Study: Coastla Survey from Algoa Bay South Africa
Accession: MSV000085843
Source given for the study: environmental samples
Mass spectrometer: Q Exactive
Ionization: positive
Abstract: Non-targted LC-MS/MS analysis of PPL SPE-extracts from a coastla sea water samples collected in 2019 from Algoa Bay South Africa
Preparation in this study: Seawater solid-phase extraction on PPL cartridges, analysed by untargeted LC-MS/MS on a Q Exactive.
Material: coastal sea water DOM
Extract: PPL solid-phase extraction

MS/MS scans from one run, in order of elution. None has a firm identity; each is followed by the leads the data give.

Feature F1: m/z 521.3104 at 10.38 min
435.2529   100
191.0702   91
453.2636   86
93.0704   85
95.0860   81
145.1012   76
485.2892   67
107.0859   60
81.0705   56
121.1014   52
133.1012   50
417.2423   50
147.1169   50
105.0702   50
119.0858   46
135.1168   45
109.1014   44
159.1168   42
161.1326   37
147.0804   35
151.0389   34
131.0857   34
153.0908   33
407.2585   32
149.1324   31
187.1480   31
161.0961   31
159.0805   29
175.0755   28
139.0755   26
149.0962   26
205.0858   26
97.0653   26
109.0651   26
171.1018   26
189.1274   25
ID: Ion C29H45O8+, likely [M+H]+ of C29H44O8; structure open. Confidence 0.71.
Annotated peaks: 81.0705 = C6H9+; 93.0704 = C7H9+; 95.0860 = C7H11+; 97.0653 = C6H9O+; 105.0702 = C8H9+; 107.0859 = C8H11+; 109.0651 = C7H9O+; 109.1014 = C8H13+; 119.0858 = C9H11+; 131.0857 = C10H11+; 135.1168 = C10H15+; 139.0755 = C8H11O2+; 147.0804 = C10H11O+; 147.1169 = C11H15+; 149.1324 = C11H17+; 151.0389 = C8H7O3+; 153.0908 = C9H13O2+; 159.0805 = C11H11O+; 161.1326 = C12H17+; 171.1018 = C9H15O3+; 175.0755 = C11H11O2+; 187.1480 = C14H19+; 189.1274 = C13H17O+; 191.0702 = C11H11O3+; 205.0858 = C12H13O3+; 407.2585 = C27H35O3+; 417.2423 = C28H33O3+; 435.2529 = C28H35O4+ (CH10O4 lost); 453.2636 = C28H37O5+ (CH8O3 lost); 485.2892 = C29H41O6+ (2 H2O lost)

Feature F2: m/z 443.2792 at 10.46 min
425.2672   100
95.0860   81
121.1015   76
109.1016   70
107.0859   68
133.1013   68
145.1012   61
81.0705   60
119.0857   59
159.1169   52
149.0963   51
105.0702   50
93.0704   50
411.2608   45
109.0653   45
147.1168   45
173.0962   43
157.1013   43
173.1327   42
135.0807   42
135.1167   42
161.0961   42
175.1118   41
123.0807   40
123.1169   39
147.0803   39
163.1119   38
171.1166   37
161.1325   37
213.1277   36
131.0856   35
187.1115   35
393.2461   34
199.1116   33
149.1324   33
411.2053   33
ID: Tentative composition C27H39O5+. Confidence 0.89.
Annotated peaks: 81.0705 = C6H9+; 93.0704 = C7H9+; 95.0860 = C7H11+; 105.0702 = C8H9+; 107.0859 = C8H11+; 109.0653 = C7H9O+; 109.1016 = C8H13+; 119.0857 = C9H11+; 123.1169 = C9H15+; 131.0856 = C10H11+; 135.1167 = C10H15+; 147.0803 = C10H11O+; 147.1168 = C11H15+; 149.1324 = C11H17+; 161.1325 = C12H17+; 163.1119 = C11H15O+; 171.1166 = C13H15+; 173.1327 = C13H17+; 199.1116 = C14H15O+; 213.1277 = C15H17O+

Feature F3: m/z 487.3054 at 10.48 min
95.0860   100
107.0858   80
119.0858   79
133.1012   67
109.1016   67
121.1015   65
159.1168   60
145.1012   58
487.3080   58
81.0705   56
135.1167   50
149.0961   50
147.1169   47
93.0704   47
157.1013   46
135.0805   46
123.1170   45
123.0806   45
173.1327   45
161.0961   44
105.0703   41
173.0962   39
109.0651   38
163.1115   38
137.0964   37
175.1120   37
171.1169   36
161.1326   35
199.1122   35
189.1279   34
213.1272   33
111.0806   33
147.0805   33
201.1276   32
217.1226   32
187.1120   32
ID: Tentative composition C29H43O6+. Confidence 0.74.
Annotated peaks: 81.0705 = C6H9+; 93.0704 = C7H9+; 95.0860 = C7H11+; 105.0703 = C8H9+; 107.0858 = C8H11+; 109.0651 = C7H9O+; 109.1016 = C8H13+; 111.0806 = C7H11O+; 119.0858 = C9H11+; 123.1170 = C9H15+; 135.1167 = C10H15+; 137.0964 = C9H13O+; 147.0805 = C10H11O+; 147.1169 = C11H15+; 161.1326 = C12H17+; 163.1115 = C11H15O+; 171.1169 = C13H15+; 173.1327 = C13H17+; 189.1279 = C13H17O+; 199.1122 = C14H15O+; 201.1276 = C14H17O+; 213.1272 = C15H17O+; 217.1226 = C14H17O2+; 487.3080 = C29H43O6+ precursor

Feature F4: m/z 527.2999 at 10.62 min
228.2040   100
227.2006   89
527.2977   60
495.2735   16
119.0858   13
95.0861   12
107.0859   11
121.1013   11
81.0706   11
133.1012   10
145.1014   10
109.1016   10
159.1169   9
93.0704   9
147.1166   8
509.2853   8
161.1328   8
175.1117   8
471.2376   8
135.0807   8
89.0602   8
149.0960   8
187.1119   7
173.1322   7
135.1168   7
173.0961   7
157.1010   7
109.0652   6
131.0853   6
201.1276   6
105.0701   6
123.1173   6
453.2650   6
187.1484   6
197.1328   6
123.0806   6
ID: Small ions: 161.1328 C12H17+, 147.1166 C11H15+, 135.1168 C10H15+, 131.0853 C10H11+, 123.1173 C9H15+, 119.0858 C9H11+, 109.1016 C8H13+, 109.0652 C7H9O+, 107.0859 C8H11+, 105.0701 C8H9+, 95.0861 C7H11+, 93.0704 C7H9+, 89.0602 C4H9O2+.

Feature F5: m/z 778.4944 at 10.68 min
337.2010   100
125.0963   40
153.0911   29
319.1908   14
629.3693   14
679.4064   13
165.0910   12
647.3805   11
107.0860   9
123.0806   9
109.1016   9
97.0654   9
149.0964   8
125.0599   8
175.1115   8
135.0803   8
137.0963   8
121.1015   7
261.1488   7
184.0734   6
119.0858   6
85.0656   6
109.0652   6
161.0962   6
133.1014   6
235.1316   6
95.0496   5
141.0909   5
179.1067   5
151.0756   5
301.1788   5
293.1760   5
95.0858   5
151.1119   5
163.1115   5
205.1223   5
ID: Small ions: 153.0911 C9H13O2+, 151.0756 C9H11O2+, 141.0909 C8H13O2+, 137.0963 C9H13O+, 125.0963 C8H13O+, 125.0599 C7H9O2+, 119.0858 C9H11+, 109.1016 C8H13+, 109.0652 C7H9O+, 107.0860 C8H11+, 97.0654 C6H9O+, 95.0496 C6H7O+.

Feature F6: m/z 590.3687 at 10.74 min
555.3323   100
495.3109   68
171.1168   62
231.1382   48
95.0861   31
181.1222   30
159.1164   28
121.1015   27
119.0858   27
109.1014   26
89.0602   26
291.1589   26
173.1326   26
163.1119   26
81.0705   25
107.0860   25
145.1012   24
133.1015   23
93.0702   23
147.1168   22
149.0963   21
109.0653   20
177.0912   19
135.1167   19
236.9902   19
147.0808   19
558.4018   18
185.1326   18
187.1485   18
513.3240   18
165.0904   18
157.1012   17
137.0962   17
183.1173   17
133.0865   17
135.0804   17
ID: Tentative composition C33H52NO8+. Confidence 0.60.
Annotated peaks: 81.0705 = C6H9+; 93.0702 = C7H9+; 95.0861 = C7H11+; 107.0860 = C8H11+; 109.0653 = C7H9O+; 109.1014 = C8H13+; 119.0858 = C9H11+; 135.1167 = C10H15+; 137.0962 = C9H13O+; 147.0808 = C10H11O+; 147.1168 = C11H15+; 163.1119 = C11H15O+; 165.0904 = C10H13O2+; 171.1168 = C13H15+; 173.1326 = C13H17+; 177.0912 = C11H13O2+; 181.1222 = C11H17O2+; 183.1173 = C14H15+; 185.1326 = C14H17+; 187.1485 = C14H19+; 231.1382 = C15H19O2+; 291.1589 = C17H23O4+; 495.3109 = C31H43O5+ (C2H9NO3 lost); 555.3323 = C33H47O7+ (H2O + NH3 lost)

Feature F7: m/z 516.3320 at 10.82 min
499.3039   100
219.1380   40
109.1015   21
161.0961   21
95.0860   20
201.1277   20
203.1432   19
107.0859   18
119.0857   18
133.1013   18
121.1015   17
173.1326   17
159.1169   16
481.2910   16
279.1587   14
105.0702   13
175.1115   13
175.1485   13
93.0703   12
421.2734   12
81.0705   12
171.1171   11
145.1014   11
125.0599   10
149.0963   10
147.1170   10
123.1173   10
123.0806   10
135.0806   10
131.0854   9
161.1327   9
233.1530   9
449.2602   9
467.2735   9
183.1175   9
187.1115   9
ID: Tentative composition C30H46NO6+. Confidence 0.80.
Annotated peaks: 81.0705 = C6H9+; 93.0703 = C7H9+; 95.0860 = C7H11+; 105.0702 = C8H9+; 107.0859 = C8H11+; 109.1015 = C8H13+; 119.0857 = C9H11+; 123.1173 = C9H15+; 125.0599 = C7H9O2+; 131.0854 = C10H11+; 147.1170 = C11H15+; 161.1327 = C12H17+; 171.1171 = C13H15+; 173.1326 = C13H17+; 175.1485 = C13H19+; 183.1175 = C14H15+; 201.1277 = C14H17O+; 203.1432 = C14H19O+; 219.1380 = C14H19O2+; 233.1530 = C15H21O2+; 279.1587 = C16H23O4+; 421.2734 = C28H37O3+ (C2H9NO3 lost)

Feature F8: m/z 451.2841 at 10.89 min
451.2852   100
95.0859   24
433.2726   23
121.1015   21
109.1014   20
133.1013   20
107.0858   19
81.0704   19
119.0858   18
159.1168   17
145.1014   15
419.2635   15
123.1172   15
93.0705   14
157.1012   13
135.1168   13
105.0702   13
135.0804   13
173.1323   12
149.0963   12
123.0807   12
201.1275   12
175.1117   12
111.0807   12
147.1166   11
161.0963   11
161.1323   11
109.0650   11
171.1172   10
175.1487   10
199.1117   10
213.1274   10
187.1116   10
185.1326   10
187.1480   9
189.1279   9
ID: Tentative composition C29H39O4+. Confidence 0.82.
Annotated peaks: 81.0704 = C6H9+; 93.0705 = C7H9+; 95.0859 = C7H11+; 105.0702 = C8H9+; 107.0858 = C8H11+; 109.0650 = C7H9O+; 109.1014 = C8H13+; 111.0807 = C7H11O+; 119.0858 = C9H11+; 123.1172 = C9H15+; 135.1168 = C10H15+; 147.1166 = C11H15+; 161.1323 = C12H17+; 171.1172 = C13H15+; 173.1323 = C13H17+; 175.1487 = C13H19+; 185.1326 = C14H17+; 187.1480 = C14H19+; 189.1279 = C13H17O+; 199.1117 = C14H15O+; 201.1275 = C14H17O+; 213.1274 = C15H17O+; 451.2852 = C29H39O4+ precursor

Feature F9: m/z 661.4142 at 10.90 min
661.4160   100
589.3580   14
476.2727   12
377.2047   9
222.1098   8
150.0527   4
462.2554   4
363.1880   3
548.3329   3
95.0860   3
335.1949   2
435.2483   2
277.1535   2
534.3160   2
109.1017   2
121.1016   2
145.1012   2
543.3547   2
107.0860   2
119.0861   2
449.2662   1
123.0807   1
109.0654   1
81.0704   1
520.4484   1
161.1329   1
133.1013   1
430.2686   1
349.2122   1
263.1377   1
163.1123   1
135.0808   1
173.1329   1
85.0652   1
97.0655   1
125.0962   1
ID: Ion C33H58N4NaO8+, likely [M+Na]+ of C33H58N4O8; structure open. Confidence 0.83.
Chance of each structure for C33H58N4O8 [M+Na]+: Sporidesmolide-I, CC(C)CC1N=C(O)C(C(C)C)N=C(O)C(C(C)C)OC(=O)C(CC(C)C)N(C)C(=O)C(C(C)C)N=C(O)C(C(C)C)OC1=O, p=0.15; CC(C)CC1NC(=O)C(C(C)C)NC(=O)CC(C)COC(=O)C(CC(C)C)N(C)C(=O)C(C(C)C)NC(=O)C(C(C)C)OC1=O, p=0.14; other, p=0.71
Annotated peaks: 81.0704 = C6H9+; 85.0652 = C5H9O+; 95.0860 = C7H11+; 97.0655 = C6H9O+; 107.0860 = C8H11+; 109.0654 = C7H9O+; 109.1017 = C8H13+; 119.0861 = C9H11+; 125.0962 = C8H13O+; 150.0527 = C6H9NNaO2+; 161.1329 = C12H17+; 163.1123 = C11H15O+; 173.1329 = C13H17+; 222.1098 = C10H17NNaO3+; 263.1377 = C12H20N2NaO3+; 277.1535 = C13H22N2NaO3+; 335.1949 = C16H28N2NaO4+; 349.2122 = C19H29N2O4+; 363.1880 = C14H27N4O7+; 377.2047 = C18H30N2NaO5+; 430.2686 = C22H37N3NaO4+; 449.2662 = C24H37N2O6+; 476.2727 = C23H39N3NaO6+; 520.4484 = C31H58N3O3+; 534.3160 = C26H45N3NaO7+; 543.3547 = C30H47N4O5+; 589.3580 = C29H50N4NaO7+ (C4H8O lost); 661.4160 = C33H58N4NaO8+ precursor

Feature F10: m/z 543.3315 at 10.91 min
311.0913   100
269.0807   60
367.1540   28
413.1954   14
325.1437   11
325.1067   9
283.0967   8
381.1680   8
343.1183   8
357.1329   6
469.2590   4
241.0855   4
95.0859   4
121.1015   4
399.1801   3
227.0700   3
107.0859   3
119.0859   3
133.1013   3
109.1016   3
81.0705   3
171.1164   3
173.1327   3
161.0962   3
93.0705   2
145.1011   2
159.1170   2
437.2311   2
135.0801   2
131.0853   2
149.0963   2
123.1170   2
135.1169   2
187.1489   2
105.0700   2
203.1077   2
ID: Tentative composition C32H47O7+. Another ion of the same compound would help confirm this. Some main peaks are unassigned, so the spectrum may be mixed.

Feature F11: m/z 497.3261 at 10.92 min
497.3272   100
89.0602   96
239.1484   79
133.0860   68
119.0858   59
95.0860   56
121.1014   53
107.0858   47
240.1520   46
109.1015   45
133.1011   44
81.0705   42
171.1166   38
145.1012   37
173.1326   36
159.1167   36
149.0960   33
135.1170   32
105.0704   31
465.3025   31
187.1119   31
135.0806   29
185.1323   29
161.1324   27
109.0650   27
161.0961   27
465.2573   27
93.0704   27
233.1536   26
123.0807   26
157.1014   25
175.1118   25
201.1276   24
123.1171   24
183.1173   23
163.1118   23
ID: Tentative composition C31H45O5+. Confidence 0.51.
Annotated peaks: 81.0705 = C6H9+; 93.0704 = C7H9+; 95.0860 = C7H11+; 105.0704 = C8H9+; 107.0858 = C8H11+; 109.0650 = C7H9O+; 109.1015 = C8H13+; 119.0858 = C9H11+; 123.1171 = C9H15+; 135.1170 = C10H15+; 161.1324 = C12H17+; 163.1118 = C11H15O+; 171.1166 = C13H15+; 173.1326 = C13H17+; 183.1173 = C14H15+; 185.1323 = C14H17+; 201.1276 = C14H17O+; 233.1536 = C15H21O2+; 240.1520 = C17H20O+•; 497.3272 = C31H45O5+ precursor

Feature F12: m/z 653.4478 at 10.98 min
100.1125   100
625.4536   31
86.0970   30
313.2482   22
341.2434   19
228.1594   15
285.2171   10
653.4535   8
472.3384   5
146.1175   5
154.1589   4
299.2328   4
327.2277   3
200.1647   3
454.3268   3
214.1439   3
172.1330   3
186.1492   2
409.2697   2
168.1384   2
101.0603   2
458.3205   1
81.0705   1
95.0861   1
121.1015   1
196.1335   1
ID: Tentatively Sporidesmolide II, CCC(C)C1N=C(O)C(C(C)C)OC(=O)C(CC(C)C)N(C)C(=O)C(C(C)C)N=C(O)C(C(C)C)OC(=O)C(CC(C)C)N=C1O or a related isomer (C34H60N4O8, [M+H]+). Confidence 0.62.
Chance of each structure for C34H60N4O8 [M+H]+: Sporidesmolide II, CCC(C)C1N=C(O)C(C(C)C)OC(=O)C(CC(C)C)N(C)C(=O)C(C(C)C)N=C(O)C(C(C)C)OC(=O)C(CC(C)C)N=C1O, p=0.62; CC(C)CC1NC(=O)C(C(C)C)NC(=O)C(C(C)C)OC(=O)C(CC(C)C)N(C)C(=O)C(C(C)C)NC(=O)C(CC(C)C)OC1=O, p=0.08; other, p=0.30
Annotated peaks: 86.0970 = C5H12N+; 100.1125 = C6H14N+; 146.1175 = C7H16NO2+; 228.1594 = C12H22NO3+; 285.2171 = C15H29N2O3+; 313.2482 = C17H33N2O3+; 341.2434 = C18H33N2O4+; 472.3384 = C24H46N3O6+; 625.4536 = C33H61N4O7+ (CO lost); 653.4535 = C34H61N4O8+ precursor

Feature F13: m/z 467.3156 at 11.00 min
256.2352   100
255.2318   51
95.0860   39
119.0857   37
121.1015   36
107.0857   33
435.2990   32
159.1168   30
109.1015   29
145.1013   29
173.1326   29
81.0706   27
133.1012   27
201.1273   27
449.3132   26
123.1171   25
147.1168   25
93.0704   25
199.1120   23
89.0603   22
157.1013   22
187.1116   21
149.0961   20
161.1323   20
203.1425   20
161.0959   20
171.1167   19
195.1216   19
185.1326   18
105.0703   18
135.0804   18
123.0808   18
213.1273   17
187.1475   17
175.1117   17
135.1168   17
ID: Tentative composition C30H43O4+. Confidence 0.84.
Annotated peaks: 81.0706 = C6H9+; 93.0704 = C7H9+; 95.0860 = C7H11+; 105.0703 = C8H9+; 107.0857 = C8H11+; 109.1015 = C8H13+; 119.0857 = C9H11+; 123.1171 = C9H15+; 135.1168 = C10H15+; 147.1168 = C11H15+; 161.1323 = C12H17+; 171.1167 = C13H15+; 173.1326 = C13H17+; 185.1326 = C14H17+; 187.1475 = C14H19+; 199.1120 = C14H15O+; 201.1273 = C14H17O+; 203.1425 = C14H19O+; 213.1273 = C15H17O+; 255.2318 = C16H31O2+

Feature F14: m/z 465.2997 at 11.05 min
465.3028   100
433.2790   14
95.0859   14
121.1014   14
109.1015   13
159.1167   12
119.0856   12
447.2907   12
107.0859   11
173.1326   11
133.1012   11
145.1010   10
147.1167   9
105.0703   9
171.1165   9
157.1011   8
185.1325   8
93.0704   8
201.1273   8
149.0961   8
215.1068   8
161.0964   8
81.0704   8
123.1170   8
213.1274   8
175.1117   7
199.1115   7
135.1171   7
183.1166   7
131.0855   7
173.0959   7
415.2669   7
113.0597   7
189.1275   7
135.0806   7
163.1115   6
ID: Composition C30H41O4+; not identified further. Confidence 0.93.
Annotated peaks: 81.0704 = C6H9+; 93.0704 = C7H9+; 95.0859 = C7H11+; 105.0703 = C8H9+; 107.0859 = C8H11+; 109.1015 = C8H13+; 113.0597 = C6H9O2+; 119.0856 = C9H11+; 123.1170 = C9H15+; 131.0855 = C10H11+; 135.1171 = C10H15+; 147.1167 = C11H15+; 163.1115 = C11H15O+; 171.1165 = C13H15+; 173.1326 = C13H17+; 183.1166 = C14H15+; 185.1325 = C14H17+; 189.1275 = C13H17O+; 199.1115 = C14H15O+; 201.1273 = C14H17O+; 213.1274 = C15H17O+; 215.1068 = C14H15O2+; 447.2907 = C30H39O3+ (H2O lost); 465.3028 = C30H41O4+ precursor

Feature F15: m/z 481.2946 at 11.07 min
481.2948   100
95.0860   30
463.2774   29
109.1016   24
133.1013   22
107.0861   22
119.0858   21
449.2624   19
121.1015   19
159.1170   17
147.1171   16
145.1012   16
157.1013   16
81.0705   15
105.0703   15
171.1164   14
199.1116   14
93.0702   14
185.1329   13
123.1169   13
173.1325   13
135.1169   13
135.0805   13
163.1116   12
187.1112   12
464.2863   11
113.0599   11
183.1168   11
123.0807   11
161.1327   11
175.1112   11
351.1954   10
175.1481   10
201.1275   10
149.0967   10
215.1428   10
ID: Tentative composition C30H41O5+. Another ion of the same compound would help confirm this. Confidence 0.89.
Annotated peaks: 81.0705 = C6H9+; 93.0702 = C7H9+; 95.0860 = C7H11+; 105.0703 = C8H9+; 107.0861 = C8H11+; 109.1016 = C8H13+; 113.0599 = C6H9O2+; 119.0858 = C9H11+; 123.1169 = C9H15+; 135.1169 = C10H15+; 147.1171 = C11H15+; 161.1327 = C12H17+; 163.1116 = C11H15O+; 171.1164 = C13H15+; 173.1325 = C13H17+; 175.1481 = C13H19+; 183.1168 = C14H15+; 185.1329 = C14H17+; 199.1116 = C14H15O+; 201.1275 = C14H17O+; 215.1428 = C15H19O+; 351.1954 = C23H27O3+; 481.2948 = C30H41O5+ precursor

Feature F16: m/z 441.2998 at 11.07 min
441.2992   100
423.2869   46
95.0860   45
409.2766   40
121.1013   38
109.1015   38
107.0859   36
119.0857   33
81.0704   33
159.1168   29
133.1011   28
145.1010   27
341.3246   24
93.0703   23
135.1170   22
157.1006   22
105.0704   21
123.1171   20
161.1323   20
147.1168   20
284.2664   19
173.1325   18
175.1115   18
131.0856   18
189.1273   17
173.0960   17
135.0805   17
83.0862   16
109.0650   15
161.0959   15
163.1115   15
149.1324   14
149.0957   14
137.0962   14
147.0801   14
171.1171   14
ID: Composition C28H41O4+; not identified further. A better scan would help confirm this. Confidence 0.98.
Annotated peaks: 81.0704 = C6H9+; 83.0862 = C6H11+; 93.0703 = C7H9+; 95.0860 = C7H11+; 105.0704 = C8H9+; 107.0859 = C8H11+; 109.0650 = C7H9O+; 109.1015 = C8H13+; 119.0857 = C9H11+; 123.1171 = C9H15+; 131.0856 = C10H11+; 135.1170 = C10H15+; 137.0962 = C9H13O+; 147.0801 = C10H11O+; 147.1168 = C11H15+; 149.1324 = C11H17+; 161.1323 = C12H17+; 163.1115 = C11H15O+; 171.1171 = C13H15+; 173.1325 = C13H17+; 189.1273 = C13H17O+; 441.2992 = C28H41O4+ precursor
